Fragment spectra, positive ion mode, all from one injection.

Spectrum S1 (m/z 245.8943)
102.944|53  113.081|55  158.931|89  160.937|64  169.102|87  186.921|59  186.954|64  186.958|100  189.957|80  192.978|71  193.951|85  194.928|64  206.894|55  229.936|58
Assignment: Likely inorganic or metal-containing ion. This scan alone may not settle the call. Confidence 0.78. Elutes at 0.6 min. Collision energy 15.

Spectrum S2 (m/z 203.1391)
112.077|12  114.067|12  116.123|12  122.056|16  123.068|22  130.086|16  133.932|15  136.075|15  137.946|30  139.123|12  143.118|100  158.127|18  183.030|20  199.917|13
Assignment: Tentative composition C9H19N2O3+. This scan alone may not settle the call. Some main peaks are unassigned, so the spectrum may be mixed. Elutes at 0.8 min. Collision energy 15.

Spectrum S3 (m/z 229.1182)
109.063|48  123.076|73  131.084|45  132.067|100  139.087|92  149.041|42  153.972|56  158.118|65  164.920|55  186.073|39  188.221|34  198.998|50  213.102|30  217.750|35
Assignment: Tentative composition C10H17N2O4+. This scan alone may not settle the call. Elutes at 0.8 min. Collision energy 15.

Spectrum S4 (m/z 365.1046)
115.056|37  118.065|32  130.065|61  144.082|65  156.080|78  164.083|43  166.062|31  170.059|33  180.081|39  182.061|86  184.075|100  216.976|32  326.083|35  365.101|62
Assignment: Low-mass fragments fit 144.082 C10H10N+, 118.065 C8H8N+. No formula scored well. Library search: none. Elutes at 0.8 min. Collision energy 15.

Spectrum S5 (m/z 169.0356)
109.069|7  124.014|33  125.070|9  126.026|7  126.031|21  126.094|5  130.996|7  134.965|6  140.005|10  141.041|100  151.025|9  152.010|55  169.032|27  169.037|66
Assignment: [M+H]+ of C5H4N4O3, probably Uric acid, O=c1[nH]c(=O)c2[nH]c(O)nc2[nH]1. Likely class: Imidazopyrimidines. Confidence 0.84. Elutes at 0.9 min. Collision energy 15.
Fragment ions: 124.014: C4H2N3O2+ loss of CH3NO | 126.031: C4H4N3O2+ loss of HNCO | 141.041: C4H5N4O2+ loss of CO | 151.025: C5H3N4O2+ loss of H2O | 169.037: precursor
Possible structures for C5H4N4O3 [M+H]+ (probability): 0.84 Uric acid, O=c1[nH]c(=O)c2[nH]c(O)nc2[nH]1 | 0.04 3-hydroxy-7,9-dihydropurine-2,8-dione, O=c1[nH]c2cnc(=O)n(O)c2[nH]1 | 0.12 other

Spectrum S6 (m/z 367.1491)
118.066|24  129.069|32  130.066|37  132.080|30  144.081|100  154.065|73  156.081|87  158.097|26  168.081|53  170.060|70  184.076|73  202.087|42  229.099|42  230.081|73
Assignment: Possibly a dimer of the ion at 184.076. Candidate ion formulas, none certain: C17H23N2O7+ (score 0.63, explains 93%). If right, neutral C17H22N2O7, [M+H]+. If C17H23N2O7+: main product ions: 230.081 C13H12NO3+, 229.099 C13H13N2O2+, 202.087 C12H12NO2+, 184.076 C12H10NO+, 170.060 C11H8NO+, 168.081 C12H10N+, 158.097 C11H12N+, 156.081 C11H10N+, 154.065 C11H8N+, 144.081 C10H10N+, 132.080 C9H10N+, 130.066 C9H8N+, 129.069 C10H9+, 118.066 C8H8N+. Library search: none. Elutes at 0.9 min. Collision energy 15.

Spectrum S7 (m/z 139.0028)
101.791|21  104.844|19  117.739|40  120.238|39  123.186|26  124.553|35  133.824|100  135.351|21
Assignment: Composition C6H3O4+; not identified further. Another ion of the same compound would help confirm this. Some main peaks are unassigned, so the spectrum may be mixed. Elutes at 1.2 min. Collision energy 15.

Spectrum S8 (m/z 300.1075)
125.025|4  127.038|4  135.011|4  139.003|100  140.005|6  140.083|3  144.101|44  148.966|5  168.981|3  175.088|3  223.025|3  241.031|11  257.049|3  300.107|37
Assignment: Tentative composition C13H18NO7+. Confidence 0.84. Elutes at 1.3 min. Collision energy 15.
Fragment ions: 125.025: C6H5O3+ | 144.101: C7H14NO2+ | 300.107: precursor

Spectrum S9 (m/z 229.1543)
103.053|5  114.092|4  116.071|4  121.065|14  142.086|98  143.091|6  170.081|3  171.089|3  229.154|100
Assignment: Tentatively Tmap, CC(C(=O)N1CCCC1C(=O)[O-])[N+](C)(C)C (C11H20N2O3, [M+H]+). Confidence 0.69. Elutes at 1.6 min. Collision energy 15.
Fragment ions: 103.053: C8H7+ | 116.071: C5H10NO2+ | 121.065: C8H9O+ | 142.086: C7H12NO2+ loss of C4H9NO | 229.154: precursor
Possible structures for C11H20N2O3 [M+H]+ (probability): 0.69 Tmap, CC(C(=O)N1CCCC1C(=O)[O-])[N+](C)(C)C | 0.31 other

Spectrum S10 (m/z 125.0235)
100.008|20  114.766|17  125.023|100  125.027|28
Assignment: Tentative composition C6H5O3+. May be an in-source fragment. Elutes at 1.7 min. Collision energy 15.

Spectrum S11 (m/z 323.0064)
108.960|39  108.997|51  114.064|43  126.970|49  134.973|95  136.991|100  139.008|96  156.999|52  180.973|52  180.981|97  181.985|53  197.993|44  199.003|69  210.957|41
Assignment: Candidate ion formulas, none certain: C7H13N2NaO7PS+ (score 0.21, explains 91%). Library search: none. Elutes at 1.7 min. Collision energy 15.

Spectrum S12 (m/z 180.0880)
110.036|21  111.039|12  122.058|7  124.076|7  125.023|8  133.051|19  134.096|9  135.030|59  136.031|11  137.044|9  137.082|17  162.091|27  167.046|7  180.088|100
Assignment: Tentative composition C7H10N5O+. Confidence 0.84. Elutes at 1.7 min. Collision energy 15.
Fragment ions: 110.036: C4H4N3O+ loss of C3H6N2 | 133.051: C6H5N4+ loss of CH5NO | 135.030: C5H3N4O+ loss of C2H7N | 137.082: C6H9N4+ loss of HNCO | 180.088: precursor
Possible structures for C7H9N5O [M+H]+ (probability): 0.18 CN(C)c1nc2nc[nH]c2c(=O)[nH]1 | 0.03 6-(dimethylamino)-3,7-dihydropurin-2-one, CN(C)c1nc(=O)[nH]c2nc[nH]c12 | 0.03 N2-Ethyl-guanine, CCNc1nc2nc[nH]c2c(=O)[nH]1 | 0.76 other

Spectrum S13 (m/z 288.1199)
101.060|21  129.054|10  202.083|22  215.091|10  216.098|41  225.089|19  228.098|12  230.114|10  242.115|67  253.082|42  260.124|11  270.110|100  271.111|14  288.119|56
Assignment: Tentative composition C12H14N7O2+. Another ion of the same compound would help confirm this. Confidence 0.71. Elutes at 1.8 min. Collision energy 15.
Fragment ions: 101.060: C5H9O2+ | 202.083: C8H8N7+ loss of C4H6O2 | 216.098: C9H10N7+ loss of C3H4O2 | 225.089: C11H9N6+ loss of CH5NO2 | 228.098: C10H10N7+ loss of C2H4O2 | 230.114: C10H12N7+ loss of C2H2O2 | 242.115: C11H12N7+ loss of CH2O2 | 253.082: C12H9N6O+ loss of H2O + NH3 | 260.124: C11H14N7O+ loss of CO | 270.110: C12H12N7O+ loss of H2O | 288.119: precursor

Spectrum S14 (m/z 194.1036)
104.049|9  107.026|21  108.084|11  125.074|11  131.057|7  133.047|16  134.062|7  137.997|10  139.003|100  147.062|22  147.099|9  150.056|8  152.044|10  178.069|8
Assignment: Tentative composition C8H12N5O+. This scan alone may not settle the call. Some main peaks are unassigned, so the spectrum may be mixed. Elutes at 1.8 min. Collision energy 15.

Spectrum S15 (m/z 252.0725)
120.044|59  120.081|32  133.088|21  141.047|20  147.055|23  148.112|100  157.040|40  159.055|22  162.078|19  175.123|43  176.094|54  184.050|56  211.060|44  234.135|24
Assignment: Tentative composition C9H10N5O4+. This scan alone may not settle the call. Some main peaks are unassigned, so the spectrum may be mixed. Elutes at 1.9 min. Collision energy 15.

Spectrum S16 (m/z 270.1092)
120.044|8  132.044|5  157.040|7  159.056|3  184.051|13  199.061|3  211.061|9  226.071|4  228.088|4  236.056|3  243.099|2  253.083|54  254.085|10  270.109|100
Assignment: Tentatively 4-(2,4,7-triaminopteridin-6-yl)phenol, Nc1nc(N)c2nc(-c3ccc(O)cc3)c(N)nc2n1 (C12H11N7O, [M+H]+). Likely class: Pteridines and derivatives. Confidence 0.53. Elutes at 1.9 min. Collision energy 15.
Fragment ions: 120.044: C7H6NO+ | 132.044: C8H6NO+ | 157.040: C9H5N2O+ | 159.056: C9H7N2O+ | 184.051: C10H6N3O+ loss of C2H6N4 | 199.061: C10H7N4O+ loss of C2H5N3 | 211.061: C11H7N4O+ loss of CH5N3 | 226.071: C11H8N5O+ loss of CH4N2 | 228.088: C11H10N5O+ loss of CH2N2 | 243.099: C11H11N6O+ loss of HCN | 253.083: C12H9N6O+ loss of NH3 | 270.109: precursor
Possible structures for C12H11N7O [M+H]+ (probability): 0.53 4-(2,4,7-triaminopteridin-6-yl)phenol, Nc1nc(N)c2nc(-c3ccc(O)cc3)c(N)nc2n1 | 0.03 Nc1nc(N)c2nc(-c3cccc(O)c3)c(N)nc2n1 (in silico) | 0.44 other

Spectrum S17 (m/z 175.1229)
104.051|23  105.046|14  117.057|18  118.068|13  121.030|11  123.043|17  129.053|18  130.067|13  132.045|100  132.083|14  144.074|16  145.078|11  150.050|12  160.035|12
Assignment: Tentative composition C11H15N2+. Some main peaks are unassigned, so the spectrum may be mixed. Elutes at 2.0 min. Collision energy 15.

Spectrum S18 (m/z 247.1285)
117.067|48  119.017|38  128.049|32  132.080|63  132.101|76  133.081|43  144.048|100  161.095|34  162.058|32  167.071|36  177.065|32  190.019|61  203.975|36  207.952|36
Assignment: Tentative composition C10H19N2O5+. This scan alone may not settle the call. Some main peaks are unassigned, so the spectrum may be mixed. Elutes at 2.0 min. Collision energy 15.

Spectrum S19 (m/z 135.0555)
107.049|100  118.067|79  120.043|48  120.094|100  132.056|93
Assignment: Tentative composition C7H7N2O+. Some main peaks are unassigned, so the spectrum may be mixed. Elutes at 2.1 min. Collision energy 15.

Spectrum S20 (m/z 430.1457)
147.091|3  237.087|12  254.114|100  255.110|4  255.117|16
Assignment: Precursor loses C6H8O6 to 254.114. Candidate ion formulas, none certain: C17H24N3O10+ (score 0.42, explains 91%). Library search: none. Elutes at 2.2 min. Collision energy 15.

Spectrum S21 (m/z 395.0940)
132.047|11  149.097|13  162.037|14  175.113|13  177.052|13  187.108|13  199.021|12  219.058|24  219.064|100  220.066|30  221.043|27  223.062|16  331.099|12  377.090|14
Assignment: Tentative composition C16H20NaO10+. This scan alone may not settle the call. Confidence 0.90. Elutes at 2.3 min. Collision energy 15.
Fragment ions: 149.097: C10H13O+ | 175.113: C12H15O+ | 177.052: C8H10NaO3+ | 187.108: C11H16NaO+ | 199.021: C6H8NaO6+ | 219.064: C10H12NaO4+ | 223.062: C11H11O5+

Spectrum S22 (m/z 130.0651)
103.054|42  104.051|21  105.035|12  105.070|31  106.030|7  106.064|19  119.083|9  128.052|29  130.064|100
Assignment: Composition C9H8N+; not identified further. May be an in-source fragment. Elutes at 2.3 min. Collision energy 15.

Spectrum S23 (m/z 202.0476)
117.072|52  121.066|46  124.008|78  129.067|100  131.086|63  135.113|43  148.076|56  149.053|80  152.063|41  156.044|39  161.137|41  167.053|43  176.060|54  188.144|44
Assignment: Composition C9H9NNaO3+; not identified further. Another ion of the same compound would help confirm this. Some main peaks are unassigned, so the spectrum may be mixed. Elutes at 2.4 min. Collision energy 15.

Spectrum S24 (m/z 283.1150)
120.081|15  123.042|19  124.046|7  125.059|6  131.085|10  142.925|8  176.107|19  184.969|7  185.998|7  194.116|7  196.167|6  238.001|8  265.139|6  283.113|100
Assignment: Low-mass fragments fit 120.081 C8H10N+. No formula scored well. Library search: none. Elutes at 2.5 min. Collision energy 15.

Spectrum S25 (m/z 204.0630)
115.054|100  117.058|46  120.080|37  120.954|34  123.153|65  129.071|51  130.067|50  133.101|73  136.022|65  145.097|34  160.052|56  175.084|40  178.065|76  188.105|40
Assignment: Tentative composition C9H11NNaO3+. Another ion of the same compound would help confirm this. Some main peaks are unassigned, so the spectrum may be mixed. Elutes at 2.6 min. Collision energy 15.

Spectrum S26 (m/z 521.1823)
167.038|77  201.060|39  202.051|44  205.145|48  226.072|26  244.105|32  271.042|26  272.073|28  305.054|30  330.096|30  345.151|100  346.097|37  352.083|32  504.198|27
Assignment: Precursor loses C6H8O6 to 345.151. No formula scored well. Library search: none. Elutes at 2.6 min. Collision energy 15.

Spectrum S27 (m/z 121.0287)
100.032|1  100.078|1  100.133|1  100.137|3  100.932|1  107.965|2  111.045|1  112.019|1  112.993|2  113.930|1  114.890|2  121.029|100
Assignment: Tentative composition C7H5O2+. May be an in-source fragment. Elutes at 2.9 min. Collision energy 15.

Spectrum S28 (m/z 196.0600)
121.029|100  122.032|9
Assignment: Tentative composition C9H10NO4+. Confidence 0.52. Elutes at 2.9 min. Collision energy 15.
Fragment ions: 121.029: C7H5O2+ loss of C2H5NO2
Possible structures for C9H9NO4 [M+H]+ (probability): 0.12 salamidacetic acid, NC(=O)c1ccccc1OCC(=O)O | 0.04 4-Hydroxyhippuric acid, O=C(O)CNC(=O)c1ccc(O)cc1 | 0.84 other

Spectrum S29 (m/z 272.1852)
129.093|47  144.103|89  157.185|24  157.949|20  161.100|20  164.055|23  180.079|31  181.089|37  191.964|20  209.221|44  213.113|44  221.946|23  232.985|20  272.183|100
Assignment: Tentative composition C14H26NO4+. Some main peaks are unassigned, so the spectrum may be mixed. Elutes at 3.0 min. Collision energy 15.

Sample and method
MS platform: Waters SYNAPT G2-S
